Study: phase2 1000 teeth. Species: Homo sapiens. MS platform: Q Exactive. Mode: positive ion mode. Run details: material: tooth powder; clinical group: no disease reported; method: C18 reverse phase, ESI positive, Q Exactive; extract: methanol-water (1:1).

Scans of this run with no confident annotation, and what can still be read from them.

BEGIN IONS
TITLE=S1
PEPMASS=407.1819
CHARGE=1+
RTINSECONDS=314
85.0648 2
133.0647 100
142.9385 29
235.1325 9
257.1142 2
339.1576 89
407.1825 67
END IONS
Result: Tentative composition C23H28NaO5+. This ion alone may not settle the call.
Peak assignments: 407.1825 C23H28NaO5+ (precursor); 235.1325 C14H19O3+; 133.0647 C9H9O+

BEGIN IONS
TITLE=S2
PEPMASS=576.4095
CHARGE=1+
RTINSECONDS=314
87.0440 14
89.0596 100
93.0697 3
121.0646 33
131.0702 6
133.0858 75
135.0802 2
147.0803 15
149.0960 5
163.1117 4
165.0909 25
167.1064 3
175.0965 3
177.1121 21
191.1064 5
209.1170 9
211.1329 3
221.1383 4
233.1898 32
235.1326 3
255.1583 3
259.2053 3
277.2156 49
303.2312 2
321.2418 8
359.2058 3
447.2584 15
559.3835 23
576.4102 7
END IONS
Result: [M+NH4]+ of C30H54O9; best candidate, uncertain: Anapoe-X-114, CC(C)(C)CC(C)(C)c1ccc(OCCOCCOCCOCCOCCOCCOCCOCCO)cc1.
Chance of each structure for C30H54O9 [M+NH4]+: 0.53 Anapoe-X-114, CC(C)(C)CC(C)(C)c1ccc(OCCOCCOCCOCCOCCOCCOCCOCCO)cc1; 0.11 CCCCCCCCc1ccc(OCCOCCOCCOCCOCCOCCOCCOCCO)cc1; 0.36 something else
Peak assignments: 576.4102 C30H58NO9+ (precursor); 559.3835 C30H55O9+; 447.2584 C22H39O9+; 277.2156 C18H29O2+; 233.1898 C16H25O+; 221.1383 C10H21O5+; 209.1170 C12H17O3+; 191.1064 C12H15O2+; 177.1121 C8H17O4+; 165.0909 C10H13O2+; 149.0960 C10H13O+; 147.0803 C10H11O+; 133.0858 C6H13O3+; 131.0702 C6H11O3+; 121.0646 C8H9O+; 89.0596 C4H9O2+; 87.0440 C4H7O2+

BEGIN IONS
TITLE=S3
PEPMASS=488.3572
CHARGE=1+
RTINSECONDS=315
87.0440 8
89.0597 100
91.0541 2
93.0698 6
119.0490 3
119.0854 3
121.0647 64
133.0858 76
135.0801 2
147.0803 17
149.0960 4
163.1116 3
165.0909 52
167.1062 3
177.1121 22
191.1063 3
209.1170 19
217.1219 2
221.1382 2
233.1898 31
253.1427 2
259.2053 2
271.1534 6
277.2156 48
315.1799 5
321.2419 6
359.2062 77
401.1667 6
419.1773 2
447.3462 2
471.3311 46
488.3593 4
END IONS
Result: [M+NH4]+ of C26H46O7, probably CC(C)(C)CC(C)(C)c1ccc(OCCOCCOCCOCCOCCOCCO)cc1.
Chance of each structure for C26H46O7 [M+NH4]+: 0.78 CC(C)(C)CC(C)(C)c1ccc(OCCOCCOCCOCCOCCOCCO)cc1; 0.22 something else
Peak assignments: 488.3593 C26H50NO7+ (precursor); 471.3311 C26H47O7+; 359.2062 C18H31O7+ (*c1ccc(OCCOCCOCCOCCOCCOCCO)cc1); 315.1799 C16H27O6+; 271.1534 C14H23O5+; 233.1898 C16H25O+ (*CCOc1ccc(C(C)(C)CC(C)(C)C)cc1); 209.1170 C12H17O3+; 165.0909 C10H13O2+; 149.0960 C10H13O+; 147.0803 C10H11O+; 121.0647 C8H9O+; 93.0698 C7H9+; 87.0440 C4H7O2+

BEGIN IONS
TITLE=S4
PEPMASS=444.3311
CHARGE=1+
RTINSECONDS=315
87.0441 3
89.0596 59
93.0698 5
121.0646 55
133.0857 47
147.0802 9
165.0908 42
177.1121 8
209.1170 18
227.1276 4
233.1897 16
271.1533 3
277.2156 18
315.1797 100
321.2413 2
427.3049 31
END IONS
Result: [M+NH4]+ of C24H42O6, probably CC(C)(C)CC(C)(C)c1ccc(OCCOCCOCCOCCOCCO)cc1.
Chance of each structure for C24H42O6 [M+NH4]+: 0.77 CC(C)(C)CC(C)(C)c1ccc(OCCOCCOCCOCCOCCO)cc1; 0.23 something else
Peak assignments: 427.3049 C24H43O6+; 315.1797 C16H27O6+ (*c1ccc(OCCOCCOCCOCCOCCO)cc1); 233.1897 C16H25O+ (*CCOc1ccc(C(C)(C)CC(C)(C)C)cc1); 227.1276 C12H19O4+; 209.1170 C12H17O3+; 165.0908 C10H13O2+; 147.0802 C10H11O+; 121.0646 C8H9O+; 93.0698 C7H9+

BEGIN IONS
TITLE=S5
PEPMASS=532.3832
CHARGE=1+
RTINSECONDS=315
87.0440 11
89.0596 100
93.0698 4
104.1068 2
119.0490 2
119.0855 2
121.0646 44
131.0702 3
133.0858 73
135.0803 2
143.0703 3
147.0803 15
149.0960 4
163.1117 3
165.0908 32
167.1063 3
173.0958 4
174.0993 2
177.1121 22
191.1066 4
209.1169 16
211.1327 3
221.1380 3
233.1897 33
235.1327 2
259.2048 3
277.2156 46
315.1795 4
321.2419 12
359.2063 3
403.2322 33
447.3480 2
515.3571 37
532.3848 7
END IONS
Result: [M+NH4]+ of C28H50O8, probably CC(C)(C)CC(C)(C)c1ccc(OCCOCCOCCOCCOCCOCCOCCO)cc1.
Chance of each structure for C28H50O8 [M+NH4]+: 0.78 CC(C)(C)CC(C)(C)c1ccc(OCCOCCOCCOCCOCCOCCOCCO)cc1; 0.22 something else
Peak assignments: 532.3848 C28H54NO8+ (precursor); 515.3571 C28H51O8+; 403.2322 C20H35O8+ (*c1ccc(OCCOCCOCCOCCOCCOCCOCCO)cc1); 315.1795 C16H27O6+; 277.2156 C18H29O2+ (*CCOCCOc1ccc(C(C)(C)CC(C)(C)C)cc1); 233.1897 C16H25O+ (*CCOc1ccc(C(C)(C)CC(C)(C)C)cc1); 209.1169 C12H17O3+; 191.1066 C12H15O2+; 165.0908 C10H13O2+; 147.0803 C10H11O+; 121.0646 C8H9O+; 93.0698 C7H9+; 87.0440 C4H7O2+

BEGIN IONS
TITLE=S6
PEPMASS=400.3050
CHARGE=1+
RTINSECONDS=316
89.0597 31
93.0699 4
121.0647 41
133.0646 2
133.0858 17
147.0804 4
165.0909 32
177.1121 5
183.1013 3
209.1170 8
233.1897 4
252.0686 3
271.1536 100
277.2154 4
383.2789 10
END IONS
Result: [M+NH4]+ of C22H38O5, probably Triton X-45(n=4), CC(C)(C)CC(C)(C)c1ccc(OCCOCCOCCOCCO)cc1.
Chance of each structure for C22H38O5 [M+NH4]+: 0.79 Triton X-45(n=4), CC(C)(C)CC(C)(C)c1ccc(OCCOCCOCCOCCO)cc1; 0.21 something else
Peak assignments: 383.2789 C22H39O5+; 271.1536 C14H23O5+ (*c1ccc(OCCOCCOCCOCCO)cc1); 209.1170 C12H17O3+; 165.0909 C10H13O2+; 147.0804 C10H11O+; 121.0647 C8H9O+

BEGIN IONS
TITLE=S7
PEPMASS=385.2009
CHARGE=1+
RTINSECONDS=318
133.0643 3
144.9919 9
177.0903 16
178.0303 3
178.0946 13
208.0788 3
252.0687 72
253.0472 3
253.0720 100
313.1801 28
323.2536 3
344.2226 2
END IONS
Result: Tentative composition C18H34NaO5S+. This scan alone may not settle the call. Some main peaks are unassigned, so the spectrum may be mixed.

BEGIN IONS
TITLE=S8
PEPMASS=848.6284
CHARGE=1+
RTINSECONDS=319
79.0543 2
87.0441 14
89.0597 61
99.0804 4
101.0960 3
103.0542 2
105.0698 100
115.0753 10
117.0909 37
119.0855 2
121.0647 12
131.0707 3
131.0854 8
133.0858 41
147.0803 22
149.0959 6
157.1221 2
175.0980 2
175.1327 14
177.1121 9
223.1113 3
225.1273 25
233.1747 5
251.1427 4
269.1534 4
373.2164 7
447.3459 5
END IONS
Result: [M+NH4]+ of C42H86O15; best candidate, uncertain: CC(O)COC(C)COC(C)COC(C)COC(C)COC(C)COC(C)COC(C)COC(C)COC(C)COC(C)COC(C)COC(C)COC(C)CO. This scan alone may not settle the call.
Chance of each structure for C42H86O15 [M+NH4]+: 0.69 CC(O)COC(C)COC(C)COC(C)COC(C)COC(C)COC(C)COC(C)COC(C)COC(C)COC(C)COC(C)COC(C)COC(C)CO; 0.04 OCCCOCCCOCCCOCCCOCCCOCCCOCCCOCCCOCCCOCCCOCCCOCCCOCCCOCCCO; 0.27 something else
Peak assignments: 447.3459 C28H47O4+; 373.2164 C26H29O2+; 269.1534 C18H21O2+; 233.1747 C12H25O4+; 225.1273 C16H17O+; 177.1121 C8H17O4+; 175.1327 C9H19O3+; 149.0959 C10H13O+; 147.0803 C10H11O+; 133.0858 C6H13O3+; 131.0854 C10H11+; 121.0647 C8H9O+; 117.0909 C6H13O2+; 115.0753 C6H11O2+; 105.0698 C8H9+; 99.0804 C6H11O+; 89.0597 C4H9O2+; 87.0441 C4H7O2+

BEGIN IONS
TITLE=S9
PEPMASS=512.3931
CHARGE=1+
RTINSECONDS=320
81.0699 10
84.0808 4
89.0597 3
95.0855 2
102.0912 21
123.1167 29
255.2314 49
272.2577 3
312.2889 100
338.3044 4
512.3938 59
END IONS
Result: Likely formula C29H53NO6 ([M+H]+, ion C29H54NO6+).
Chance of each structure for C29H53NO6 [M+H]+: 0.17 CCCCCCCCCCCCCC(=O)OCCN1C(C)(C)CC(OC(=O)CCC(=O)O)CC1(C)C (in silico); 0.83 something else
Peak assignments: 512.3938 C29H54NO6+ (precursor); 312.2889 C19H38NO2+; 255.2314 C16H31O2+; 123.1167 C9H15+; 102.0912 C5H12NO+; 84.0808 C5H10N+; 81.0699 C6H9+

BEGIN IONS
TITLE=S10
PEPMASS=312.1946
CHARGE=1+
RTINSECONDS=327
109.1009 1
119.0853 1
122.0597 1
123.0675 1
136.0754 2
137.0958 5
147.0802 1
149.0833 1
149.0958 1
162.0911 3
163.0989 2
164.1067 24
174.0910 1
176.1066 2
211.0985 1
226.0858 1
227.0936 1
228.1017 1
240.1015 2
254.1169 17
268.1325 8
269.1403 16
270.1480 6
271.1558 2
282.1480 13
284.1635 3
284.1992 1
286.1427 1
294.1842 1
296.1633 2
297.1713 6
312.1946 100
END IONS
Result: Tentatively CC1=CC(=O)C(C(C)C)=CC1=Nc1cc(C(C)C)c(O)cc1C or a related isomer (C20H25NO2, [M+H]+).
Chance of each structure for C20H25NO2 [M+H]+: 0.41 CC1=CC(=O)C(C(C)C)=CC1=Nc1cc(C(C)C)c(O)cc1C; 0.59 something else
Peak assignments: 312.1946 C20H26NO2+ (precursor); 297.1713 C19H23NO2+•; 296.1633 C19H22NO2+; 284.1635 C18H22NO2+; 282.1480 C18H20NO2+; 270.1480 C17H20NO2+; 269.1403 C17H19NO2+•; 268.1325 C17H18NO2+; 254.1169 C16H16NO2+; 240.1015 C15H14NO2+; 226.0858 C14H12NO2+; 176.1066 C11H14NO+; 164.1067 C10H14NO+; 162.0911 C10H12NO+; 147.0802 C10H11O+; 137.0958 C9H13O+; 136.0754 C8H10NO+; 119.0853 C9H11+

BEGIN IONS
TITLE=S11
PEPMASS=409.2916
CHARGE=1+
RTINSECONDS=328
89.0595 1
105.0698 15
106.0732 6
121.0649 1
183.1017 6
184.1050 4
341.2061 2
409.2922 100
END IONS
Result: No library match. No formula scored well. Small ions: 121.0649 C8H9O+, 105.0698 C8H9+, 89.0595 C4H9O2+.

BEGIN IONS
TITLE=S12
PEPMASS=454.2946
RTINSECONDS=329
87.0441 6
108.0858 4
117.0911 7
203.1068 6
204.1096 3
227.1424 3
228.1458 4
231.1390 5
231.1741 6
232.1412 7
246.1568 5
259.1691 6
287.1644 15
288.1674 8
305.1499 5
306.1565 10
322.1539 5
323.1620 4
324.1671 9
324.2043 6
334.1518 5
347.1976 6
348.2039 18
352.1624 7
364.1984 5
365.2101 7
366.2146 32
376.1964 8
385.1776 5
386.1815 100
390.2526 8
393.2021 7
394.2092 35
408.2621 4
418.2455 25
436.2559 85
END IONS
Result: The ion is C28H40NO4+. This scan alone may not settle the call. Some main peaks are unassigned, so the spectrum may be mixed.

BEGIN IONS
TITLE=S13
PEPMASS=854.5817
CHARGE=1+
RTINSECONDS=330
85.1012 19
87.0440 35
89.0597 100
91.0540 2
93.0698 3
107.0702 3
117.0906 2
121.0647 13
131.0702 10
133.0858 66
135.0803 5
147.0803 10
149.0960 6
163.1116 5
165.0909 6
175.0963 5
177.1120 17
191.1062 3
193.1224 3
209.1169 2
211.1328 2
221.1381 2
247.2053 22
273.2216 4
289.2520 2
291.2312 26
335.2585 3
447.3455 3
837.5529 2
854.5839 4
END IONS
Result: Tentatively CCCCCCCCCc1ccc(OCCOCCOCCOCCOCCOCCOCCOCCOCCOCCOCCOCCOCCOCCO)cc1 or a related isomer (C43H80O15, [M+NH4]+).
Chance of each structure for C43H80O15 [M+NH4]+: 0.33 CCCCCCCCCc1ccc(OCCOCCOCCOCCOCCOCCOCCOCCOCCOCCOCCOCCOCCOCCO)cc1; 0.06 CCC(C)CCC(CC)c1ccc(OCCOCCOCCOCCOCCOCCOCCOCCOCCOCCOCCOCCOCCOCCO)cc1; 0.04 CCCCCCC(C)(C)c1ccc(OCCOCCOCCOCCOCCOCCOCCOCCOCCOCCOCCOCCOCCOCCO)cc1; 0.57 something else
Peak assignments: 854.5839 C43H84NO15+ (precursor); 291.2312 C19H31O2+; 247.2053 C17H27O+; 177.1120 C8H17O4+; 175.0963 C8H15O4+; 165.0909 C10H13O2+; 163.1116 C11H15O+; 149.0960 C10H13O+; 147.0803 C10H11O+; 135.0803 C9H11O+; 133.0858 C6H13O3+; 131.0702 C6H11O3+; 121.0647 C8H9O+; 89.0597 C4H9O2+; 87.0440 C4H7O2+; 85.1012 C6H13+

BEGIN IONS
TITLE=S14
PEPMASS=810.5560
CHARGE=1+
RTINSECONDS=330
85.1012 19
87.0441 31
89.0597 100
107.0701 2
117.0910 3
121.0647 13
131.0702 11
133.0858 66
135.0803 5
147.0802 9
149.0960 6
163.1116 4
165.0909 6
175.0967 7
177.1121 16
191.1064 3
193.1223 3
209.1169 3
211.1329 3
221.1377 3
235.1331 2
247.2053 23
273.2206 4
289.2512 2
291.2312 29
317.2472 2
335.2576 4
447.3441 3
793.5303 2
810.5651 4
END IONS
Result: Tentatively CCCCCCCCCc1ccc(OCCOCCOCCOCCOCCOCCOCCOCCOCCOCCOCCOCCOCCO)cc1 or a related isomer (C41H76O14, [M+NH4]+).
Chance of each structure for C41H76O14 [M+NH4]+: 0.23 CCCCCCCCCc1ccc(OCCOCCOCCOCCOCCOCCOCCOCCOCCOCCOCCOCCOCCO)cc1; 0.05 CCCCCCC(C)(C)c1ccc(OCCOCCOCCOCCOCCOCCOCCOCCOCCOCCOCCOCCOCCO)cc1; 0.05 CCC(C)CCC(CC)c1ccc(OCCOCCOCCOCCOCCOCCOCCOCCOCCOCCOCCOCCOCCO)cc1; 0.03 CCCCCC(C)(CC)c1ccc(OCCOCCOCCOCCOCCOCCOCCOCCOCCOCCOCCOCCOCCO)cc1; 0.64 something else
Peak assignments: 810.5651 C41H80NO14+ (precursor); 335.2576 C21H35O3+; 291.2312 C19H31O2+; 273.2206 C19H29O+; 247.2053 C17H27O+; 177.1121 C8H17O4+; 175.0967 C8H15O4+; 165.0909 C10H13O2+; 163.1116 C11H15O+; 149.0960 C10H13O+; 147.0802 C10H11O+; 135.0803 C9H11O+; 133.0858 C6H13O3+; 131.0702 C6H11O3+; 121.0647 C8H9O+; 89.0597 C4H9O2+; 87.0441 C4H7O2+; 85.1012 C6H13+

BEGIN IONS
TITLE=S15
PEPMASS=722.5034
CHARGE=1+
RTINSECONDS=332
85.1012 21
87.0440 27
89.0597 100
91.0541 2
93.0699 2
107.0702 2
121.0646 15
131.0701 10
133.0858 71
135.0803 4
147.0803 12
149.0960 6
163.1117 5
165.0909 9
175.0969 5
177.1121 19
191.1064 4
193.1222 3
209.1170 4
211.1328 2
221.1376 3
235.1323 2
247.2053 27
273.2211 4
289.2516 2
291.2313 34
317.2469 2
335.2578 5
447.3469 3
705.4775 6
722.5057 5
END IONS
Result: Tentatively CCCCCCCCCc1ccc(OCCOCCOCCOCCOCCOCCOCCOCCOCCOCCOCCO)cc1 or a related isomer (C37H68O12, [M+NH4]+). Class: Phenol ethers.
Chance of each structure for C37H68O12 [M+NH4]+: 0.37 CCCCCCCCCc1ccc(OCCOCCOCCOCCOCCOCCOCCOCCOCCOCCOCCO)cc1; 0.11 CCCCCCC(C)(C)c1ccc(OCCOCCOCCOCCOCCOCCOCCOCCOCCOCCOCCO)cc1; 0.06 CCC(C)CCC(CC)c1ccc(OCCOCCOCCOCCOCCOCCOCCOCCOCCOCCOCCO)cc1; 0.46 something else
Peak assignments: 722.5057 C37H72NO12+ (precursor); 705.4775 C37H69O12+; 335.2578 C21H35O3+; 291.2313 C19H31O2+; 273.2211 C19H29O+; 247.2053 C17H27O+; 177.1121 C8H17O4+; 175.0969 C8H15O4+; 165.0909 C10H13O2+; 163.1117 C11H15O+; 149.0960 C10H13O+; 147.0803 C10H11O+; 133.0858 C6H13O3+; 131.0701 C6H11O3+; 121.0646 C8H9O+; 89.0597 C4H9O2+; 87.0440 C4H7O2+; 85.1012 C6H13+

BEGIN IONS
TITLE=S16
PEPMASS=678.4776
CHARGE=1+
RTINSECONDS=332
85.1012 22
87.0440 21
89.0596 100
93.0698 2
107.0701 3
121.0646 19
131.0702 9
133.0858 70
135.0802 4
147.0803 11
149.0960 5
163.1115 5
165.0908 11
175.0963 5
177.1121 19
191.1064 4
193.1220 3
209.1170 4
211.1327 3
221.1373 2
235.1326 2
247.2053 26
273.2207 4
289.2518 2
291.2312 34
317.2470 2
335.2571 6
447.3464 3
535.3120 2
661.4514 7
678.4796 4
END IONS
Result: Tentatively CCCCCCCCCc1ccc(OCCOCCOCCOCCOCCOCCOCCOCCOCCOCCO)cc1 or a related isomer (C35H64O11, [M+NH4]+). Class: Phenol ethers.
Chance of each structure for C35H64O11 [M+NH4]+: 0.18 CCCCCCCCCc1ccc(OCCOCCOCCOCCOCCOCCOCCOCCOCCOCCO)cc1; 0.14 CCCCCCC(C)(C)c1ccc(OCCOCCOCCOCCOCCOCCOCCOCCOCCOCCO)cc1; 0.06 CC(C)CC(C)CC(C)c1ccc(OCCOCCOCCOCCOCCOCCOCCOCCOCCOCCO)cc1; 0.62 something else
Peak assignments: 678.4796 C35H68NO11+ (precursor); 661.4514 C35H65O11+; 335.2571 C21H35O3+; 291.2312 C19H31O2+; 247.2053 C17H27O+; 177.1121 C8H17O4+; 175.0963 C8H15O4+; 165.0908 C10H13O2+; 163.1115 C11H15O+; 149.0960 C10H13O+; 147.0803 C10H11O+; 133.0858 C6H13O3+; 131.0702 C6H11O3+; 121.0646 C8H9O+; 89.0596 C4H9O2+; 87.0440 C4H7O2+; 85.1012 C6H13+
